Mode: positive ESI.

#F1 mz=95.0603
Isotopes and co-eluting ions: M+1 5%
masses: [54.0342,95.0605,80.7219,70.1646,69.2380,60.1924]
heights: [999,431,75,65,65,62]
The ion is C5H7N2+. This scan alone may not settle the call. Estimated probability 0.98. Retention time: 84 s. Collision energy 40.
Peaks: 54.0342 C3H4N+; 95.0605 precursor

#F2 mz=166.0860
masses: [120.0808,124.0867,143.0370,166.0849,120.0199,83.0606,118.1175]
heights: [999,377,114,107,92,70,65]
Tentatively Phenylalanine, NC(Cc1ccccc1)C(=O)O (C9H11NO2, [M+H]+). Estimated probability 0.70. The spectrum may be mixed. Retention time: 79 s. Collision energy 40.
Possible structures for C9H11NO2 [M+H]+ (probability): Phenylalanine, NC(Cc1ccccc1)C(=O)O, p=70%; none of these, p=30%
Peaks: 120.0808 C8H10N+; 166.0849 precursor

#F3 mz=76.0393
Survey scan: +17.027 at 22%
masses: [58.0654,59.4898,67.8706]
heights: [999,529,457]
Tentative composition C2H6NO2+. This scan alone may not settle the call. Much of the strong signal is not assigned to this ion. Retention time: 79 s. Collision energy 40.

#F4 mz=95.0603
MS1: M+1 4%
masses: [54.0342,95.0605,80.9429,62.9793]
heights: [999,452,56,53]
The ion is C5H7N2+. This scan alone may not settle the call. Estimated probability 0.98. Retention time: 72 s. Collision energy 40.
Peaks: 54.0342 C3H4N+; 95.0605 precursor

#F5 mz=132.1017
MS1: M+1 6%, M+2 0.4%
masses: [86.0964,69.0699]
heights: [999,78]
Tentatively Isoleucine, CCC(C)C(N)C(=O)O or a related isomer (C6H13NO2, [M+H]+). Estimated probability 0.53. Retention time: 88 s. Collision energy 40.
Possible structures for C6H13NO2 [M+H]+ (probability): Isoleucine, CCC(C)C(N)C(=O)O, p=32%; Leucine, CC(C)CC(N)C(=O)O, p=9%; Norleucine, CCCCC(N)C(=O)O, p=3%; none of these, p=56%
Peaks: 69.0699 C5H9+; 86.0964 C5H12N+

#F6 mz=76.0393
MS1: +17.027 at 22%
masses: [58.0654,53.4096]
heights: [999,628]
Tentative composition C2H6NO2+. This scan alone may not settle the call. Much of the strong signal is not assigned to this ion. Retention time: 67 s. Collision energy 40.

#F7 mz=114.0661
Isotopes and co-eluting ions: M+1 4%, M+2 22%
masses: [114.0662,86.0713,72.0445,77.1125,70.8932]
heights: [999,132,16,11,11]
Likely formula C4H7N3O ([M+H]+, ion C4H8N3O+). Estimated probability 0.88. Retention time: 82 s. Collision energy 40.
Possible structures for C4H7N3O [M+H]+ (probability): Creatinine, Cn1cc(O)nc1N, p=12%; none of these, p=88%
Peaks: 72.0445 C3H6NO+; 86.0713 C3H8N3+; 114.0662 precursor

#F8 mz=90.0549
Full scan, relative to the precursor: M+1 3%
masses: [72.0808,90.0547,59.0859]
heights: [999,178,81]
The ion is C3H8NO2+. This scan alone may not settle the call. Much of the strong signal is not assigned to this ion. Retention time: 76 s. Collision energy 40.

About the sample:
Sample origin: Mus musculus
Mass spectrometer: Thermo Q Exactive Orbitrap
Material: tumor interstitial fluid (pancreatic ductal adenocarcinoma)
Dose: 100 mg/kg
Treatment: arginase inhibitor CB-1158
Time: 2 hours after treatment
Sample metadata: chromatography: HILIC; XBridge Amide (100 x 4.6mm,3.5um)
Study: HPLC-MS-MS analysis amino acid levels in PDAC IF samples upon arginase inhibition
